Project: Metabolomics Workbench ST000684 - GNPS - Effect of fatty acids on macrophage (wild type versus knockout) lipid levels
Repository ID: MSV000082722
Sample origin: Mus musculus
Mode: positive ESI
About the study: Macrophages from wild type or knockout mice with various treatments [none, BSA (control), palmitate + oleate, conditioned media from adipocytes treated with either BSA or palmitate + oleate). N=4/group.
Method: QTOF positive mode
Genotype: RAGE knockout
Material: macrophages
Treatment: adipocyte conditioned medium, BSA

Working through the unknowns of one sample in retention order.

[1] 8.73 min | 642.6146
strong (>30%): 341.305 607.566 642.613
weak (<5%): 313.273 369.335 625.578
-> Tentative composition C41H81NNaO2+. This ion alone may not settle the call.

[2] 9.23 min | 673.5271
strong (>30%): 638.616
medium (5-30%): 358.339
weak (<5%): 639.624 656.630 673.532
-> Reads as inorganic or metal-containing ion.

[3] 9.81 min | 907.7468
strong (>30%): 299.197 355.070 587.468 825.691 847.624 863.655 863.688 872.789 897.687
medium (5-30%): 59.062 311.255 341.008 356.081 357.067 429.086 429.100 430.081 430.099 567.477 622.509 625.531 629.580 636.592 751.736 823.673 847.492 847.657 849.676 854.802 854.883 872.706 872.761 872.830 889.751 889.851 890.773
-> Tentative composition C57H99N2O6+. This ion alone may not settle the call.

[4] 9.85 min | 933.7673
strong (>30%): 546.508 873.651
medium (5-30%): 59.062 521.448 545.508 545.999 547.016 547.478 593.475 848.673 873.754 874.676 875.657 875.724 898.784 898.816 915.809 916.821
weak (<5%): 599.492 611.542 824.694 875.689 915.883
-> Tentative composition C59H101N2O6+. This ion alone may not settle the call.

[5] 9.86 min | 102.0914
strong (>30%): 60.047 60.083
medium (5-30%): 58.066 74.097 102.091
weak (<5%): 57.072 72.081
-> Tentative composition C5H12NO+.

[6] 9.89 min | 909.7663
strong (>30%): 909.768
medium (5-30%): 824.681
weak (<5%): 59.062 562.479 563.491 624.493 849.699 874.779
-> Tentative composition C57H101N2O6+. This ion alone may not settle the call.
Fragment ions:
- 909.768 C57H101N2O6+ precursor
- 849.699 C55H93O6+ (C2H8N2 lost)
- 824.681 C52H90NO6+ (C5H11N lost)
- 563.491 C38H63N2O+

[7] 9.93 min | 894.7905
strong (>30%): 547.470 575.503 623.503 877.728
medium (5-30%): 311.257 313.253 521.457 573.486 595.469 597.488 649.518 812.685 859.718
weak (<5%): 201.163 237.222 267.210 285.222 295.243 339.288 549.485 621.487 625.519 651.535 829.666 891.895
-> Tentative composition C58H104NO5+.
Fragment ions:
- 623.503 C41H67O4+
- 597.488 C39H65O4+
- 595.469 C39H63O4+
- 575.503 C37H67O4+
- 573.486 C37H65O4+
- 549.485 C35H65O4+
- 547.470 C35H63O4+
- 521.457 C33H61O4+
- 339.288 C21H39O3+
- 313.253 C22H33O+
- 311.257 C19H35O3+
- 285.222 C20H29O+

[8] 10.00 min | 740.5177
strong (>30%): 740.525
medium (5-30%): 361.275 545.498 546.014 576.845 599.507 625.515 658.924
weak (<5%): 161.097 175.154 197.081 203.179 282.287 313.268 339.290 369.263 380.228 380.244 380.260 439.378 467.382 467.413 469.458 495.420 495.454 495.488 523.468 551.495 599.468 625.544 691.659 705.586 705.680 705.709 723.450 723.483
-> Tentative composition C39H76NNaO8P+. This ion alone may not settle the call.
Fragment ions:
- 740.525 C39H76NNaO8P+ precursor
- 625.515 C34H74O7P+
- 523.468 C31H64NaO4+
- 495.454 C33H60NaO+
- 380.244 C21H34NO5+
- 361.275 C23H37O3+
- 339.290 C21H39O3+
- 203.179 C15H23+
- 197.081 C10H13O4+

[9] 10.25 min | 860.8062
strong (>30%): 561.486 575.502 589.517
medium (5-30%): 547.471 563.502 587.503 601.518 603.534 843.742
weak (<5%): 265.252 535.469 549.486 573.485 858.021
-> Tentative composition C55H106NO5+.
Fragment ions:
- 603.534 C39H71O4+
- 589.517 C38H69O4+
- 575.502 C37H67O4+
- 563.502 C36H67O4+
- 561.486 C36H65O4+
- 549.486 C35H65O4+
- 547.471 C35H63O4+

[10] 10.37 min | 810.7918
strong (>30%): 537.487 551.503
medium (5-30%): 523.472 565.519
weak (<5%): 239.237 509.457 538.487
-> Tentative composition C51H104NO5+. This scan alone may not settle the call. Some main peaks are unassigned, so the spectrum may be mixed.

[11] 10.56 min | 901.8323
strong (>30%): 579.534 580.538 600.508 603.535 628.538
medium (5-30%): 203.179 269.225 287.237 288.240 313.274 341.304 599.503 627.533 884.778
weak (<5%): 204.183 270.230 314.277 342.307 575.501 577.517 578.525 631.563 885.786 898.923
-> Tentative composition C57H109N2O5+. This ion alone may not settle the call.
Fragment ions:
- 628.538 C41H72O4+•
- 603.535 C39H71O4+
- 600.508 C39H68O4+•
- 579.534 C37H71O4+
- 341.304 C21H41O3+
- 313.274 C19H37O3+
- 287.237 C20H31O+
- 269.225 C20H29+
- 203.179 C15H23+

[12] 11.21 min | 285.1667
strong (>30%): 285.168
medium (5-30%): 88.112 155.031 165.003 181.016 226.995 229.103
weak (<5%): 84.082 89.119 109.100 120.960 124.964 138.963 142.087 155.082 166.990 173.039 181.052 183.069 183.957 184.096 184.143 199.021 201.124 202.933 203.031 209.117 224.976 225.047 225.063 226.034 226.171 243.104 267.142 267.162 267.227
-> Losses from the precursor: C4H8 to 229.103. By mass alone: 88.112 C5H14N+. No confident formula. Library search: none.

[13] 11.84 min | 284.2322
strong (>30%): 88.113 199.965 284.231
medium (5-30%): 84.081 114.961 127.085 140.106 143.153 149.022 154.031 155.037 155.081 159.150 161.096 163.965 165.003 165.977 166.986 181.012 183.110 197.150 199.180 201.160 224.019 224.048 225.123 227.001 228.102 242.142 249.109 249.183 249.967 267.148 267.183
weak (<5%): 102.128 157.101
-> By mass alone: 159.150 C8H19N2O+, 102.128 C6H16N+, 88.113 C5H14N+, 84.081 C5H10N+. No confident formula. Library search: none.
